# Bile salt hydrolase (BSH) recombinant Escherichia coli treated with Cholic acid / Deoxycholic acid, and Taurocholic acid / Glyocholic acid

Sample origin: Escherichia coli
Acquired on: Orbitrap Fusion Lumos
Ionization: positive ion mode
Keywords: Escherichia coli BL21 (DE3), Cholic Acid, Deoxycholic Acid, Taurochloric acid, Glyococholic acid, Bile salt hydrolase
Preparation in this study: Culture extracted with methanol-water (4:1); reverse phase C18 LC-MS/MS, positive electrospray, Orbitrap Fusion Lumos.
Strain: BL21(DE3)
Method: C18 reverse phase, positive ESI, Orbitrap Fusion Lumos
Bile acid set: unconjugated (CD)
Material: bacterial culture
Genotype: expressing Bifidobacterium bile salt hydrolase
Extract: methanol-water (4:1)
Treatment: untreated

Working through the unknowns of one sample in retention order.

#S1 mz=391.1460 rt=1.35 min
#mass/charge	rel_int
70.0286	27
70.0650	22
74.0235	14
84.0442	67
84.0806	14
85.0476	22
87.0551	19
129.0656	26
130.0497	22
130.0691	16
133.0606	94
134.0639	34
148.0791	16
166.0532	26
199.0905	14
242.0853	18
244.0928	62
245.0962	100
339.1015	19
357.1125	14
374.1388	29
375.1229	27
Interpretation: Composition C14H23N4O9+; not identified further. This scan alone may not settle the call.
Fragment ions: 70.0286 = C3H4NO+ | 70.0650 = C4H8N+ | 74.0235 = C2H4NO2+ | 84.0442 = C4H6NO+ | 84.0806 = C5H10N+ | 87.0551 = C3H7N2O+ | 129.0656 = C5H9N2O2+ | 130.0497 = C5H8NO3+ | 133.0606 = C4H9N2O3+ | 166.0532 = C11H6N2+• | 244.0928 = C9H14N3O5+

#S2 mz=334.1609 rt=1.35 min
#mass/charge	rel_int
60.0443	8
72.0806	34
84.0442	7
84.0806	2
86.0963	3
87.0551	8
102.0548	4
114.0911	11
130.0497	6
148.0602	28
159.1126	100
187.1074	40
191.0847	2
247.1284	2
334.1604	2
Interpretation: [M+H]+ of C13H23N3O7; a weak lead is Ser-Val-Glu, CC(C)C(NC(=O)C(N)CO)C(=O)NC(CCC(=O)O)C(=O)O or something close to it. Class: Polypeptides.
Fragment ions: 60.0443 = C2H6NO+ | 72.0806 = C4H10N+ | 84.0442 = C4H6NO+ | 87.0551 = C3H7N2O+ | 114.0911 = C6H12NO+ | 130.0497 = C5H8NO3+ | 159.1126 = C7H15N2O2+ | 187.1074 = C8H15N2O3+ | 334.1604 = precursor
Ranked candidates for C13H23N3O7 [M+H]+: Ser-Val-Glu, CC(C)C(NC(=O)C(N)CO)C(=O)NC(CCC(=O)O)C(=O)O: 0.57 | something else: 0.43

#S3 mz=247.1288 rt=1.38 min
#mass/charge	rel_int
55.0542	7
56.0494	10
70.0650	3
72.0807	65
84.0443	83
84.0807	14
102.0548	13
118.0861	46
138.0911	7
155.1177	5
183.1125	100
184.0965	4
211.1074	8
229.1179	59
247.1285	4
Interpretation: [M+H]+ of C10H18N2O5; a weak lead is H-glu-val-oh, CC(C)C(NC(=O)C(N)CCC(=O)O)C(=O)O or something close to it.
Fragment ions: 55.0542 = C4H7+ | 56.0494 = C3H6N+ | 72.0807 = C4H10N+ | 84.0443 = C4H6NO+ | 84.0807 = C5H10N+ | 102.0548 = C4H8NO2+ | 118.0861 = C5H12NO2+ | 138.0911 = C8H12NO+ | 155.1177 = C8H15N2O+ | 183.1125 = C9H15N2O2+ | 184.0965 = C9H14NO3+ | 211.1074 = C10H15N2O3+ | 229.1179 = C10H17N2O4+ | 247.1285 = precursor
Ranked candidates for C10H18N2O5 [M+H]+: H-glu-val-oh, CC(C)C(NC(=O)C(N)CCC(=O)O)C(=O)O: 0.66 | gamma-glutamylvaline, CC(C)C(NC(=O)CCC(N)C(=O)O)C(=O)O: 0.04 | something else: 0.30

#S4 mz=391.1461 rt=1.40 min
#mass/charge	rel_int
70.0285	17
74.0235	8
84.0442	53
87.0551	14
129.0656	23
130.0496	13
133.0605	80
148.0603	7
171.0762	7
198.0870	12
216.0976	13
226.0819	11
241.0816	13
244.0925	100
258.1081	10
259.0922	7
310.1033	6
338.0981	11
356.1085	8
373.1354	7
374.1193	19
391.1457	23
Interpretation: [M+H]+ of C14H22N4O9; a weak lead is Asp-Gln-Glu, NC(=O)CCC(NC(=O)C(N)CC(=O)O)C(=O)NC(CCC(=O)O)C(=O)O or something close to it.
Fragment ions: 70.0285 = C3H4NO+ | 74.0235 = C2H4NO2+ | 84.0442 = C4H6NO+ | 87.0551 = C3H7N2O+ | 129.0656 = C5H9N2O2+ | 130.0496 = C5H8NO3+ | 133.0605 = C4H9N2O3+ | 171.0762 = C7H11N2O3+ | 198.0870 = C8H12N3O3+ | 216.0976 = C8H14N3O4+ | 226.0819 = C9H12N3O4+ | 241.0816 = C10H13N2O5+ | 244.0925 = C9H14N3O5+ | 258.1081 = C10H16N3O5+ | 259.0922 = C10H15N2O6+ | 310.1033 = C13H16N3O6+ | 338.0981 = C14H16N3O7+ | 356.1085 = C14H18N3O8+ | 373.1354 = C14H21N4O8+ | 374.1193 = C14H20N3O9+ | 391.1457 = precursor

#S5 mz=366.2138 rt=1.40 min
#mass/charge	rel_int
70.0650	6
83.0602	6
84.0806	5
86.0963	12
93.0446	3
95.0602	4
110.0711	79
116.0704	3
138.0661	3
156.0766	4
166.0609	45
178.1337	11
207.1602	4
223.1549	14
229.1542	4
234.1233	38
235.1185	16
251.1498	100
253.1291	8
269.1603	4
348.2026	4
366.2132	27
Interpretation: [M+H]+ of C17H27N5O4; a weak lead is CC(C)CC(N)C(=O)NC(Cc1cnc[nH]1)C(=O)N1CCCC1C(=O)O or something close to it.
Fragment ions: 70.0650 = C4H8N+ | 83.0602 = C4H7N2+ | 84.0806 = C5H10N+ | 86.0963 = C5H12N+ | 110.0711 = C5H8N3+ | 166.0609 = C7H8N3O2+ | 178.1337 = C10H16N3+ | 223.1549 = C11H19N4O+ | 234.1233 = C12H16N3O2+ | 235.1185 = C11H15N4O2+ | 251.1498 = C12H19N4O2+ | 253.1291 = C11H17N4O3+ | 269.1603 = C12H21N4O3+ | 366.2132 = precursor
Ranked candidates for C17H27N5O4 [M+H]+: CC(C)CC(N)C(=O)NC(Cc1cnc[nH]1)C(=O)N1CCCC1C(=O)O: 0.39 | CCC(C)C(N)C(=O)NC(Cc1cnc[nH]1)C(=O)N1CCCC1C(=O)O: 0.17 | something else: 0.44

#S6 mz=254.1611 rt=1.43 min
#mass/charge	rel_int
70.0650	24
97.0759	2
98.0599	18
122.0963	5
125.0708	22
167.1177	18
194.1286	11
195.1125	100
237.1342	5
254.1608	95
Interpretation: [M+H]+ of C11H19N5O2; a weak lead is Verpacamide A, NC(N)=NCCCC1NC(=O)C2CCCN2C1=O or something close to it.
Fragment ions: 70.0650 = C4H8N+ | 98.0599 = C5H8NO+ | 122.0963 = C8H12N+ | 125.0708 = C6H9N2O+ | 167.1177 = C9H15N2O+ | 194.1286 = C10H16N3O+ | 195.1125 = C10H15N2O2+ | 237.1342 = C11H17N4O2+ | 254.1608 = precursor
Ranked candidates for C11H19N5O2 [M+H]+: Verpacamide A, NC(N)=NCCCC1NC(=O)C2CCCN2C1=O: 0.59 | something else: 0.41

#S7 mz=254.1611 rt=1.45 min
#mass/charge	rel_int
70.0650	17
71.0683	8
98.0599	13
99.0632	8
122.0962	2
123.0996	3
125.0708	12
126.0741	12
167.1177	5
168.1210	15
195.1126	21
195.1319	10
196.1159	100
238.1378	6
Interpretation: Tentative composition C11H20N5O2+. Much of the strong signal is not assigned to this ion.

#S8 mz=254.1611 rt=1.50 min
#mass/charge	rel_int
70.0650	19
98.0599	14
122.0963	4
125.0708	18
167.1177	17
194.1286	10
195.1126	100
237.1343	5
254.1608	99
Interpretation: [M+H]+ of C11H19N5O2; a weak lead is Verpacamide A, NC(N)=NCCCC1NC(=O)C2CCCN2C1=O or something close to it.
Fragment ions: 70.0650 = C4H8N+ | 98.0599 = C5H8NO+ | 122.0963 = C8H12N+ | 125.0708 = C6H9N2O+ | 167.1177 = C9H15N2O+ | 194.1286 = C10H16N3O+ | 195.1126 = C10H15N2O2+ | 237.1343 = C11H17N4O2+ | 254.1608 = precursor
Ranked candidates for C11H19N5O2 [M+H]+: Verpacamide A, NC(N)=NCCCC1NC(=O)C2CCCN2C1=O: 0.59 | something else: 0.41

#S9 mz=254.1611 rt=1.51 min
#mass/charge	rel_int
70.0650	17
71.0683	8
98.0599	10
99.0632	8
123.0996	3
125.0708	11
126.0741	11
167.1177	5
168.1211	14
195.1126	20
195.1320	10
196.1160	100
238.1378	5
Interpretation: Tentative composition C11H20N5O2+. Much of the strong signal is not assigned to this ion.

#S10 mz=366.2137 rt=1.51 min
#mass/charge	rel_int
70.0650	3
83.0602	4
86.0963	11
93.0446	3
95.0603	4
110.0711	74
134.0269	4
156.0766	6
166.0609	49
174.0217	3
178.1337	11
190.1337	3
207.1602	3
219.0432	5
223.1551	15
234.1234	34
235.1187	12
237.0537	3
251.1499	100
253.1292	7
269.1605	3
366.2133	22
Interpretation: [M+H]+ of C17H27N5O4; a weak lead is CC(C)CC(N)C(=O)NC(Cc1cnc[nH]1)C(=O)N1CCCC1C(=O)O or something close to it.
Fragment ions: 86.0963 = C5H12N+ | 95.0603 = C5H7N2+ | 110.0711 = C5H8N3+ | 156.0766 = C6H10N3O2+ | 166.0609 = C7H8N3O2+ | 178.1337 = C10H16N3+ | 223.1551 = C11H19N4O+ | 234.1234 = C12H16N3O2+ | 235.1187 = C11H15N4O2+ | 251.1499 = C12H19N4O2+ | 253.1292 = C11H17N4O3+ | 366.2133 = precursor
Ranked candidates for C17H27N5O4 [M+H]+: CC(C)CC(N)C(=O)NC(Cc1cnc[nH]1)C(=O)N1CCCC1C(=O)O: 0.39 | CCC(C)C(N)C(=O)NC(Cc1cnc[nH]1)C(=O)N1CCCC1C(=O)O: 0.17 | something else: 0.44

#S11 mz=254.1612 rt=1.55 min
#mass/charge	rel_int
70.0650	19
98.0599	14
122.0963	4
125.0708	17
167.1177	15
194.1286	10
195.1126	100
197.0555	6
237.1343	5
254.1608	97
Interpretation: [M+H]+ of C11H19N5O2; a weak lead is Verpacamide A, NC(N)=NCCCC1NC(=O)C2CCCN2C1=O or something close to it. Class: Carboxylic acids and derivatives.
Fragment ions: 70.0650 = C4H8N+ | 98.0599 = C5H8NO+ | 125.0708 = C6H9N2O+ | 167.1177 = C9H15N2O+ | 194.1286 = C10H16N3O+ | 195.1126 = C10H15N2O2+ | 237.1343 = C11H17N4O2+ | 254.1608 = precursor
Ranked candidates for C11H19N5O2 [M+H]+: Verpacamide A, NC(N)=NCCCC1NC(=O)C2CCCN2C1=O: 0.59 | something else: 0.41

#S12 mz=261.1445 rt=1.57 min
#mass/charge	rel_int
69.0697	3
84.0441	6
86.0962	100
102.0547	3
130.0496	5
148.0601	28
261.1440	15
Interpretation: Likely Leu-Glu, CC(C)CC(N)C(=O)NC(CCC(=O)O)C(=O)O or a close isomer (C11H20N2O5, [M+H]+).
Fragment ions: 84.0441 = C4H6NO+ | 86.0962 = C5H12N+ | 130.0496 = C5H8NO3+ | 261.1440 = precursor
Ranked candidates for C11H20N2O5 [M+H]+: Leu-Glu, CC(C)CC(N)C(=O)NC(CCC(=O)O)C(=O)O: 0.88 | something else: 0.12

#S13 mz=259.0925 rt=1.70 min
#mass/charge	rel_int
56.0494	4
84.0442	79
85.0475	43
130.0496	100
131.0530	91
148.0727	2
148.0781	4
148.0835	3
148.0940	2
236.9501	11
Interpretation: Possibly a dimer of the ion at 130.0496. Precursor loses C5H7NO3 to 130.0496. By mass alone: 130.0496 C5H8NO3+, 84.0442 C4H6NO+.

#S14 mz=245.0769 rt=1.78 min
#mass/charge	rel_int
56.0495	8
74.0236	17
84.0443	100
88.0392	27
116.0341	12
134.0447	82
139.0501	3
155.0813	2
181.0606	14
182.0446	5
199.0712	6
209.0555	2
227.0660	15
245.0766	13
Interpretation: [M+H]+ of C9H12N2O6; a weak lead is PyroGlu-Asp, O=C(O)CC(NC(=O)C1CCC(=O)N1)C(=O)O or something close to it.
Fragment ions: 56.0495 = C3H6N+ | 74.0236 = C2H4NO2+ | 84.0443 = C4H6NO+ | 88.0392 = C3H6NO2+ | 116.0341 = C4H6NO3+ | 134.0447 = C4H8NO4+ | 181.0606 = C8H9N2O3+ | 182.0446 = C8H8NO4+ | 199.0712 = C8H11N2O4+ | 227.0660 = C9H11N2O5+ | 245.0766 = precursor
Ranked candidates for C9H12N2O6 [M+H]+: PyroGlu-Asp, O=C(O)CC(NC(=O)C1CCC(=O)N1)C(=O)O: 0.67 | something else: 0.33

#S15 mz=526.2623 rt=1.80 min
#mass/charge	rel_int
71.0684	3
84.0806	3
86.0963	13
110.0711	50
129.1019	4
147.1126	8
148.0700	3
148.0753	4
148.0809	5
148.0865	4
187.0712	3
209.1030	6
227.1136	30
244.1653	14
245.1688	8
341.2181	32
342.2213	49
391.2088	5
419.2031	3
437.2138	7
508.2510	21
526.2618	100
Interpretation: [M+H]+ of C22H35N7O8; a weak lead is CC(C)CC(NC(=O)CNC(=O)C(N)CCC(=O)O)C(=O)NC(Cc1cnc[nH]1)C(=O)NC(C)C(=O)O or something close to it.
Fragment ions: 84.0806 = C5H10N+ | 86.0963 = C5H12N+ | 110.0711 = C5H8N3+ | 129.1019 = C6H13N2O+ | 147.1126 = C6H15N2O2+ | 187.0712 = C7H11N2O4+ | 209.1030 = C9H13N4O2+ | 227.1136 = C9H15N4O3+ | 244.1653 = C11H22N3O3+ | 341.2181 = C16H29N4O4+ | 391.2088 = C18H27N6O4+ | 419.2031 = C19H27N6O5+ | 437.2138 = C19H29N6O6+ | 508.2510 = C22H34N7O7+ | 526.2618 = precursor
Ranked candidates for C22H35N7O8 [M+H]+: CC(C)CC(NC(=O)CNC(=O)C(N)CCC(=O)O)C(=O)NC(Cc1cnc[nH]1)C(=O)NC(C)C(=O)O: 0.16 | something else: 0.84

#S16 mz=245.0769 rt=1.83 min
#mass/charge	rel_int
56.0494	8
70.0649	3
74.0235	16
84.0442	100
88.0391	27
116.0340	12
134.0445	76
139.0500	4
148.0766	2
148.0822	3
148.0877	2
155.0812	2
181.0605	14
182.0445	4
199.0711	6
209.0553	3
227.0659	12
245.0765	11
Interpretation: [M+H]+ of C9H12N2O6; a weak lead is PyroGlu-Asp, O=C(O)CC(NC(=O)C1CCC(=O)N1)C(=O)O or something close to it.
Fragment ions: 56.0494 = C3H6N+ | 74.0235 = C2H4NO2+ | 84.0442 = C4H6NO+ | 88.0391 = C3H6NO2+ | 116.0340 = C4H6NO3+ | 134.0445 = C4H8NO4+ | 139.0500 = C6H7N2O2+ | 181.0605 = C8H9N2O3+ | 182.0445 = C8H8NO4+ | 199.0711 = C8H11N2O4+ | 227.0659 = C9H11N2O5+ | 245.0765 = precursor
Ranked candidates for C9H12N2O6 [M+H]+: PyroGlu-Asp, O=C(O)CC(NC(=O)C1CCC(=O)N1)C(=O)O: 0.67 | something else: 0.33

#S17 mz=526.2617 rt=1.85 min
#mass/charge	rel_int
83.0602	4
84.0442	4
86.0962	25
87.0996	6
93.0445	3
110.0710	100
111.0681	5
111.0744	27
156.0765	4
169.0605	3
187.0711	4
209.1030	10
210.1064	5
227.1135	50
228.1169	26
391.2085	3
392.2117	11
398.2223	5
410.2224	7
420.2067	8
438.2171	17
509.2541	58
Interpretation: [M+H]+ of C22H35N7O8; a weak lead is CC(C)CC(NC(=O)CNC(=O)C(N)CCC(=O)O)C(=O)NC(Cc1cnc[nH]1)C(=O)NC(C)C(=O)O or something close to it. Class: Polypeptides.
Fragment ions: 84.0442 = C4H6NO+ | 86.0962 = C5H12N+ | 110.0710 = C5H8N3+ | 156.0765 = C6H10N3O2+ | 187.0711 = C7H11N2O4+ | 209.1030 = C9H13N4O2+ | 227.1135 = C9H15N4O3+
Ranked candidates for C22H35N7O8 [M+H]+: CC(C)CC(NC(=O)CNC(=O)C(N)CCC(=O)O)C(=O)NC(Cc1cnc[nH]1)C(=O)NC(C)C(=O)O: 0.11 | something else: 0.89

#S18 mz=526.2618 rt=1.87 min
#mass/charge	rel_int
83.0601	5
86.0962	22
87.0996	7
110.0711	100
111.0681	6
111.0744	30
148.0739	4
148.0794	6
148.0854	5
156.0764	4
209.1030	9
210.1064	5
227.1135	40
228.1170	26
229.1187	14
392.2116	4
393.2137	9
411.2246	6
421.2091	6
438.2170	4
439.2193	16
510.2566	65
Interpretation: [M+H]+ of C22H35N7O8; a weak lead is CC(C)CC(NC(=O)CNC(=O)C(N)CCC(=O)O)C(=O)NC(Cc1cnc[nH]1)C(=O)NC(C)C(=O)O or something close to it.
Fragment ions: 83.0601 = C4H7N2+ | 86.0962 = C5H12N+ | 110.0711 = C5H8N3+ | 156.0764 = C6H10N3O2+ | 209.1030 = C9H13N4O2+ | 227.1135 = C9H15N4O3+ | 439.2193 = C20H31N4O7+
Ranked candidates for C22H35N7O8 [M+H]+: CC(C)CC(NC(=O)CNC(=O)C(N)CCC(=O)O)C(=O)NC(Cc1cnc[nH]1)C(=O)NC(C)C(=O)O: 0.15 | something else: 0.85

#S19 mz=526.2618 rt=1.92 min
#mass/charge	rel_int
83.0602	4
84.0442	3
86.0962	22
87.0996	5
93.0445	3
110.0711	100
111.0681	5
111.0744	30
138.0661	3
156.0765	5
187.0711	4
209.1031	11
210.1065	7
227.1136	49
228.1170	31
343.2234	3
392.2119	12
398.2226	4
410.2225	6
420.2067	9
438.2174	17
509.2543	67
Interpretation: [M+H]+ of C22H35N7O8; a weak lead is CC(C)CC(NC(=O)CNC(=O)C(N)CCC(=O)O)C(=O)NC(Cc1cnc[nH]1)C(=O)NC(C)C(=O)O or something close to it.
Fragment ions: 86.0962 = C5H12N+ | 110.0711 = C5H8N3+ | 156.0765 = C6H10N3O2+ | 187.0711 = C7H11N2O4+ | 209.1031 = C9H13N4O2+ | 227.1136 = C9H15N4O3+
Ranked candidates for C22H35N7O8 [M+H]+: CC(C)CC(NC(=O)CNC(=O)C(N)CCC(=O)O)C(=O)NC(Cc1cnc[nH]1)C(=O)NC(C)C(=O)O: 0.11 | something else: 0.89

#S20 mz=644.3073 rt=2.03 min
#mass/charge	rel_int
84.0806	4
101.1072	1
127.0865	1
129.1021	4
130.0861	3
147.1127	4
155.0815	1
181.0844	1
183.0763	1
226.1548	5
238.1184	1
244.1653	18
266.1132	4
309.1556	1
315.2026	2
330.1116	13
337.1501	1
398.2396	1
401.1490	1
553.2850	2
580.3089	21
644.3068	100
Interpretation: Tentative composition C27H46N7O9S+.
Fragment ions: 84.0806 = C5H10N+ | 129.1021 = C6H13N2O+ | 130.0861 = C6H12NO2+ | 147.1127 = C6H15N2O2+ | 155.0815 = C7H11N2O2+ | 226.1548 = C11H20N3O2+ | 244.1653 = C11H22N3O3+ | 266.1132 = C12H16N3O4+ | 309.1556 = C14H21N4O4+ | 315.2026 = C14H27N4O4+ | 401.1490 = C16H25N4O6S+ | 553.2850 = C26H41N4O9+ | 580.3089 = C26H42N7O8+ | 644.3068 = precursor

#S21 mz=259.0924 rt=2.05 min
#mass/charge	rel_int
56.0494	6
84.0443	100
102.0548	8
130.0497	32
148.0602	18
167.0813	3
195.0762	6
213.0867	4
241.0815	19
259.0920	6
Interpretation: [M+H-H2O]+ of C10H16N2O7; a weak lead is Glu-glu, NC(CCC(=O)O)C(=O)NC(CCC(=O)O)C(=O)O or something close to it. Class: Carboxylic acids and derivatives.
Fragment ions: 56.0494 = C3H6N+ | 84.0443 = C4H6NO+ | 102.0548 = C4H8NO2+ | 130.0497 = C5H8NO3+ | 195.0762 = C9H11N2O3+ | 241.0815 = C10H13N2O5+ | 259.0920 = precursor
Ranked candidates: Glu-glu, NC(CCC(=O)O)C(=O)NC(CCC(=O)O)C(=O)O as [M+H-H2O]+: 0.54 | PyroGlu-Glu, O=C(O)CCC(NC(=O)C1CCC(=O)N1)C(=O)O as [M+H]+: 0.17 | .gamma.-Glutamyl-L-glutamic Acid, NC(CCC(=O)NC(CCC(=O)O)C(=O)O)C(=O)O as [M+H-H2O]+: 0.08 | something else: 0.21

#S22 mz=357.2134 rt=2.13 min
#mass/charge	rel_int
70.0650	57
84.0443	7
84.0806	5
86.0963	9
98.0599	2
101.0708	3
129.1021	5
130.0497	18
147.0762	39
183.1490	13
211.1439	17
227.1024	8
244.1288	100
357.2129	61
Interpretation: [M+H]+ of C16H28N4O5; a weak lead is Ile-Pro-Gln, CCC(C)C(N)C(=O)N1CCCC1C(=O)NC(CCC(N)=O)C(=O)O or something close to it.
Fragment ions: 70.0650 = C4H8N+ | 84.0443 = C4H6NO+ | 84.0806 = C5H10N+ | 86.0963 = C5H12N+ | 129.1021 = C6H13N2O+ | 130.0497 = C5H8NO3+ | 147.0762 = C5H11N2O3+ | 183.1490 = C10H19N2O+ | 211.1439 = C11H19N2O2+ | 227.1024 = C10H15N2O4+ | 244.1288 = C10H18N3O4+ | 357.2129 = precursor
Ranked candidates for C16H28N4O5 [M+H]+: Ile-Pro-Gln, CCC(C)C(N)C(=O)N1CCCC1C(=O)NC(CCC(N)=O)C(=O)O: 0.38 | Leu-Pro-Gln, CC(C)CC(N)C(=O)N1CCCC1C(=O)NC(CCC(N)=O)C(=O)O: 0.20 | something else: 0.42
